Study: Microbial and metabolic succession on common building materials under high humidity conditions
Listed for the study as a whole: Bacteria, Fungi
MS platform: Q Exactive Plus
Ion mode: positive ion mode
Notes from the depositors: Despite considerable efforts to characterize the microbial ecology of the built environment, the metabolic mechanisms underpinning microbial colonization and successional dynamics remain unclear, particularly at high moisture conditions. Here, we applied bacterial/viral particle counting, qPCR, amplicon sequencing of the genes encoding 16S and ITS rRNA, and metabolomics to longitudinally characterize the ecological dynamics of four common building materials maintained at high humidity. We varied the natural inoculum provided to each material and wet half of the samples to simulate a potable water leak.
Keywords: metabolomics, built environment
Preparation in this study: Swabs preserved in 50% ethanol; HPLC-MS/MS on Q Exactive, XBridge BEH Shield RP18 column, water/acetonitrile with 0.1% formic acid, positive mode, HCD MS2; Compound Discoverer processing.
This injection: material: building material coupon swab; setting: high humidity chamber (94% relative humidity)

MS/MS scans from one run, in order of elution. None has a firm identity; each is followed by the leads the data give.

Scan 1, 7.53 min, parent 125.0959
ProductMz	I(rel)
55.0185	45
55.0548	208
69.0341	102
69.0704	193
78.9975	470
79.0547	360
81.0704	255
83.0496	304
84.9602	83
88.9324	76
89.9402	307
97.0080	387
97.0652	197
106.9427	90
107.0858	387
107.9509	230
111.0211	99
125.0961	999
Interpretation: The ion is C8H13O+. This scan alone may not settle the call.
Annotated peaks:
55.0185 C3H3O+ (C5H10 lost)
55.0548 C4H7+ (C4H6O lost)
69.0341 C4H5O+ (C4H8 lost)
69.0704 C5H9+ (C3H4O lost)
79.0547 C6H7+ (C2H6O lost)
81.0704 C6H9+ (C2H4O lost)
83.0496 C5H7O+ (C3H6 lost)
97.0652 C6H9O+ (C2H4 lost)
107.0858 C8H11+ (H2O lost)
125.0961 C8H13O+ (precursor)
Candidates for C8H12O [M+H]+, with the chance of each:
2,3-Dimethyl-2-cyclohexen-1-one, CC1=C(C)C(=O)CCC1, p=13%
3-methyl-2-methylidenecyclohexan-1-one, C=C1C(=O)CCCC1C, p=9%
1-methylbicyclo[4.1.0]heptan-3-one, CC12CC(=O)CCC1C2, p=9%
none of these, p=69%

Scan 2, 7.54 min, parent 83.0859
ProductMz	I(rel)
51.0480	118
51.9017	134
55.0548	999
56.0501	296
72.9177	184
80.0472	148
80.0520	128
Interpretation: The ion is C6H11+. This scan alone may not settle the call.

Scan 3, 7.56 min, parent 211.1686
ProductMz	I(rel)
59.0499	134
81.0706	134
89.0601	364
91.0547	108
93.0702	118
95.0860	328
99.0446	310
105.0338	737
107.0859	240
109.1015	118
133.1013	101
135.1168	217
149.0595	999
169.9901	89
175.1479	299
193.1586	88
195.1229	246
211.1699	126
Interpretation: Ion C13H23O2+, likely [M+H]+ of C13H22O2; structure open.
Annotated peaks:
59.0499 C3H7O+
81.0706 C6H9+
91.0547 C7H7+
93.0702 C7H9+
95.0860 C7H11+
99.0446 C5H7O2+
107.0859 C8H11+
109.1015 C8H13+
133.1013 C10H13+ (C3H10O2 lost)
135.1168 C10H15+ (C3H8O2 lost)
175.1479 C13H19+ (2 H2O lost)
193.1586 C13H21O+ (H2O lost)
211.1699 C13H23O2+ (precursor)

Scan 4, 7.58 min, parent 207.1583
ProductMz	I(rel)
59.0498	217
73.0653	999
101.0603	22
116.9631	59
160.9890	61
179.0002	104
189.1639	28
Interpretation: Ion C10H23O4+, likely [M+H]+ of C10H22O4; structure open. Class: Organooxygen compounds. This scan alone may not settle the call.
Annotated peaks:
59.0498 C3H7O+
73.0653 C4H9O+
Candidates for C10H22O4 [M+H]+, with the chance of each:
COCC(C)OCC(C)OCC(C)O, p=31%
2-[2-(2-methoxypropoxy)propoxy]propan-1-ol, COC(C)COC(C)COC(C)CO, p=4%
1-[2-(2-methoxypropoxy)propoxy]propan-2-ol, COC(C)COC(C)COCC(C)O, p=3%
none of these, p=62%

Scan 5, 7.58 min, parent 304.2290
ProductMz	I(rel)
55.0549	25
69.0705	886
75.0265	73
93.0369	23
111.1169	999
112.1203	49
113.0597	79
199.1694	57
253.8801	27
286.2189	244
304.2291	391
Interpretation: Neutral losses: H2O to 286.2189. Ranked ion formulas (unconfirmed): C16H34NO2S+ (74% of fragment height). Top candidate: [M+H]+ of C16H33NO2S. Under C16H34NO2S+: main product ions: 286.2189 C16H32NOS+, 199.1694 C12H23O2+, 113.0597 C6H9O2+, 111.1169 C8H15+, 75.0265 C3H7S+, 69.0705 C5H9+.

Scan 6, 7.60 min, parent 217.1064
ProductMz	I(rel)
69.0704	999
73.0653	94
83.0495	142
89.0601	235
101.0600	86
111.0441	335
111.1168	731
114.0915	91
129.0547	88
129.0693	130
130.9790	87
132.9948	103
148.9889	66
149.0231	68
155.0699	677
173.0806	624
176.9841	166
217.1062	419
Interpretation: Ion C10H17O5+, likely [M+H]+ of C10H16O5; structure open.
Annotated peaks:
69.0704 C5H9+
73.0653 C4H9O+
83.0495 C5H7O+
89.0601 C4H9O2+
101.0600 C5H9O2+
111.0441 C6H7O2+
111.1168 C8H15+
129.0547 C6H9O3+ (C4H8O2 lost)
155.0699 C8H11O3+ (C2H6O2 lost)
173.0806 C8H13O4+ (C2H4O lost)
217.1062 C10H17O5+ (precursor)
Candidates, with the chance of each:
Lactone G (AA-DEG), O=C1CCCCC(=O)OCCOCCO1 as [M+H]+, p=30%
bis(2-hydroxyethyl) hexanedioate, O=C(CCCCC(=O)OCCO)OCCO as [M+H-H2O]+, p=10%
6-[2-(2-hydroxyethoxy)ethoxy]-6-oxohexanoic acid, O=C(O)CCCCC(=O)OCCOCCO as [M+H-H2O]+, p=3%
none of these, p=57%

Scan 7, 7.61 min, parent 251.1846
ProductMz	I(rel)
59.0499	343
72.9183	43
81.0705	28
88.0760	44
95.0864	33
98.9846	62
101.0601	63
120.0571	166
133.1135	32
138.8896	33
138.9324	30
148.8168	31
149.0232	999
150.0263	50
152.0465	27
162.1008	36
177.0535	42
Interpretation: Best ion formula, uncertain: C12H27O5+. This scan alone may not settle the call. Some main peaks are unassigned, so the spectrum may be mixed.

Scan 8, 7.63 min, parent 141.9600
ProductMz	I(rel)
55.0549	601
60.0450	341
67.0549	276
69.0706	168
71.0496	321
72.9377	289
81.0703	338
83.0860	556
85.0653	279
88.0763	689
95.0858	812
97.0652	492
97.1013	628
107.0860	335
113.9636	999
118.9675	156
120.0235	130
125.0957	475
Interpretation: Unassigned.

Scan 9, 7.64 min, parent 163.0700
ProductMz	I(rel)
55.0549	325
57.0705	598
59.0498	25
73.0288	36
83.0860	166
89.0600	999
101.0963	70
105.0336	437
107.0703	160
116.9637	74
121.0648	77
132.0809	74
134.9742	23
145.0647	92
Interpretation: Low-mass fragments fit 107.0703 C4H11O3+, 89.0600 C4H9O2+. Possible markers: 89.0600 (polyethylene glycol unit).

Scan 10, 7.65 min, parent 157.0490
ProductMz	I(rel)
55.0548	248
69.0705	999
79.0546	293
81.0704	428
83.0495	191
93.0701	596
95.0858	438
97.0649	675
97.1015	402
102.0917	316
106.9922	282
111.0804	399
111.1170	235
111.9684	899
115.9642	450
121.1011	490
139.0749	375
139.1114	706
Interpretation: Best ion formula, uncertain: C7H9O4+. This scan alone may not settle the call. Some main peaks are unassigned, so the spectrum may be mixed.

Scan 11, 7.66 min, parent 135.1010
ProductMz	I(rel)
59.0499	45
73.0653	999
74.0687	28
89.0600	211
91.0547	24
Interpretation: [M+H]+ of C6H14O3, probably 2-(2-Ethoxyethoxy)ethanol, CCOCCOCCO.
Annotated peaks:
59.0499 C3H7O+ (C3H8O2 lost)
73.0653 C4H9O+ from *CCOCC
89.0600 C4H9O2+ (C2H6O lost)
Candidates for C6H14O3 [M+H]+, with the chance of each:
2-(2-Ethoxyethoxy)ethanol, CCOCCOCCO, p=80%
none of these, p=20%

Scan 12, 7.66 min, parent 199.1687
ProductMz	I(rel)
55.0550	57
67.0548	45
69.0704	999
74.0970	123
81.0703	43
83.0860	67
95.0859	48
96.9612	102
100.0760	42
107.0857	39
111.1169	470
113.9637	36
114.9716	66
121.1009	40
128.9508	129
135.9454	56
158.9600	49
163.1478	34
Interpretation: Ion C12H23O2+, likely [M+H]+ of C12H22O2; structure open.
Annotated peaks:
55.0550 C4H7+
67.0548 C5H7+
69.0704 C5H9+
81.0703 C6H9+
83.0860 C6H11+
95.0859 C7H11+
111.1169 C8H15+ (C4H8O2 lost)

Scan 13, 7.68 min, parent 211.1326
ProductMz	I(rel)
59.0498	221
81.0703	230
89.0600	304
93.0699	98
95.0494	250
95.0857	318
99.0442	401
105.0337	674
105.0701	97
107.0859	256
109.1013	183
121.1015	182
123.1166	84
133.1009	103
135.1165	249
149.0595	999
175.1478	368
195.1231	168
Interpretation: Ion C12H19O3+, likely [M+H]+ of C12H18O3; structure open.
Annotated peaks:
59.0498 C3H7O+
81.0703 C6H9+
93.0699 C7H9+
95.0494 C6H7O+
95.0857 C7H11+
99.0442 C5H7O2+
105.0337 C7H5O+
105.0701 C8H9+
107.0859 C8H11+
109.1013 C8H13+
121.1015 C9H13+ (C3H6O3 lost)
123.1166 C9H15+ (C3H4O3 lost)
133.1009 C10H13+ (C2H6O3 lost)
135.1165 C10H15+ (C2H4O3 lost)
149.0595 C9H9O2+ (C3H10O lost)

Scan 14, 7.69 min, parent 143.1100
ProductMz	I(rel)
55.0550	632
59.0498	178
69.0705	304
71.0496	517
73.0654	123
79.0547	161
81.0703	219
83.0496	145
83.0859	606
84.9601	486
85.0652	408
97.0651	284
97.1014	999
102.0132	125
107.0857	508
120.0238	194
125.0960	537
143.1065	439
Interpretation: Unknown.

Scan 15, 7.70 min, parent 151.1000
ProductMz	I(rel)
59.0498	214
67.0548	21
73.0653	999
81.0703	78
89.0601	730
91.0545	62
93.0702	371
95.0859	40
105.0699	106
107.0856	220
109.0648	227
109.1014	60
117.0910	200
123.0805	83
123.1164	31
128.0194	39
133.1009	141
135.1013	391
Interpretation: Low-mass fragments fit 109.1014 C8H13+, 107.0856 C8H11+, 105.0699 C8H9+, 93.0702 C7H9+, 91.0545 C7H7+, 81.0703 C6H9+.

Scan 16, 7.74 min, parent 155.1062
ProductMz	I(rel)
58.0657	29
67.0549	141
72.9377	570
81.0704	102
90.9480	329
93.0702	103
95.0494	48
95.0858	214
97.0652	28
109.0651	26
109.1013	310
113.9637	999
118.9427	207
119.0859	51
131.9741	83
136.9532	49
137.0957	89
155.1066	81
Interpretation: Ion C9H15O2+, likely [M+H]+ of C9H14O2; structure open. Some main peaks are unassigned, so the spectrum may be mixed.

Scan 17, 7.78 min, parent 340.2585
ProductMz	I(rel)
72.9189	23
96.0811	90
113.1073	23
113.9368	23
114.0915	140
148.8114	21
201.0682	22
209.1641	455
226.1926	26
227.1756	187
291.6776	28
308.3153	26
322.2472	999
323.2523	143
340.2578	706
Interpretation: [M+H]+ of C18H33N3O3, probably O=C1CCCCCNC(=O)CCCCCNC(=O)CCCCCN1.
Annotated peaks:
96.0811 C6H10N+
114.0915 C6H12NO+
209.1641 C12H21N2O+
227.1756 C12H23N2O2+
322.2472 C18H32N3O2+ (H2O lost)
340.2578 C18H34N3O3+ (precursor)
Candidates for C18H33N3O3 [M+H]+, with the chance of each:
O=C1CCCCCNC(=O)CCCCCNC(=O)CCCCCN1, p=75%
none of these, p=25%

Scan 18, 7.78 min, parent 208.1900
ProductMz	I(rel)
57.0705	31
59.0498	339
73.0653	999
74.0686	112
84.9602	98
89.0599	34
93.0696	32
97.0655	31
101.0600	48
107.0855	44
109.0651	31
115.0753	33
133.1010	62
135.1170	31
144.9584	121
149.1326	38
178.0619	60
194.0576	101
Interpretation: Ion C10H26NO3+, likely [M+NH4]+ of C10H22O3; structure open. Class: Organooxygen compounds.
Annotated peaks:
59.0498 C3H7O+
73.0653 C4H9O+
101.0600 C5H9O2+
107.0855 C8H11+

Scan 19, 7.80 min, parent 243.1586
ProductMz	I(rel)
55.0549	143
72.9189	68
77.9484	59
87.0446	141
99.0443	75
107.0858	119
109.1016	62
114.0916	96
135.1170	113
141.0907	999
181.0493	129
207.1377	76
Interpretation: Ion C13H23O4+, likely [M+H]+ of C13H22O4; structure open.
Annotated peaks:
55.0549 C4H7+
87.0446 C4H7O2+
99.0443 C5H7O2+
107.0858 C8H11+
109.1016 C8H13+
135.1170 C10H15+
141.0907 C8H13O2+
207.1377 C13H19O2+ (2 H2O lost)

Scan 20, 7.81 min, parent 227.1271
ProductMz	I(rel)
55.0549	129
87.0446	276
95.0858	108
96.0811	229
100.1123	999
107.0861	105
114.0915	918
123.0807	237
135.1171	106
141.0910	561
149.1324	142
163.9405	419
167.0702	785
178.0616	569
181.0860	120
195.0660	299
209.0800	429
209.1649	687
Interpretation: Best ion formula, uncertain: C12H19O4+.

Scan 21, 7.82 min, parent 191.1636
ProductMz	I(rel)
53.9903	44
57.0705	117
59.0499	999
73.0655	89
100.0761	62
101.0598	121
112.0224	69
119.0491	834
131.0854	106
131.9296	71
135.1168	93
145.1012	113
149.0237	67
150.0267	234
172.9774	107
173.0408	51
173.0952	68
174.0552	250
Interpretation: Best ion formula, uncertain: C10H23O3+. Some main peaks are unassigned, so the spectrum may be mixed.

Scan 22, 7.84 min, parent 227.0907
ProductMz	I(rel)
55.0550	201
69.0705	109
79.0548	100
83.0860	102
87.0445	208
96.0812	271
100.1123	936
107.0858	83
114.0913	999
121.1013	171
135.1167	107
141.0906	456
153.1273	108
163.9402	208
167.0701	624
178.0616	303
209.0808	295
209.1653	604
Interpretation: Best ion formula, uncertain: C11H15O5+.

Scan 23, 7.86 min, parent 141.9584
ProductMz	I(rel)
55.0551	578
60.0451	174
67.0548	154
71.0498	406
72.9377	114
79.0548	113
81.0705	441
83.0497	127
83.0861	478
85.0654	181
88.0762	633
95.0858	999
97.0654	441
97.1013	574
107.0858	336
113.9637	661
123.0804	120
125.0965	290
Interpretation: Neutral losses: CO to 113.9637.

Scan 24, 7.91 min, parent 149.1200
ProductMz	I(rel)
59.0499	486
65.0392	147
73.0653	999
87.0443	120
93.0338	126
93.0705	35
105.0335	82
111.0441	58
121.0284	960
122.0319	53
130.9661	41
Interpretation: Not annotated.

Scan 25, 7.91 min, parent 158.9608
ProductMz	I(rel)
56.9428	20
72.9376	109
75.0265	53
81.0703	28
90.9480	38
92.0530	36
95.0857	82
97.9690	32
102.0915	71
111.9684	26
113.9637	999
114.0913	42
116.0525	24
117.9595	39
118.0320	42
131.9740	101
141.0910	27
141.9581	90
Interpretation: Reads as inorganic or metal-containing ion.
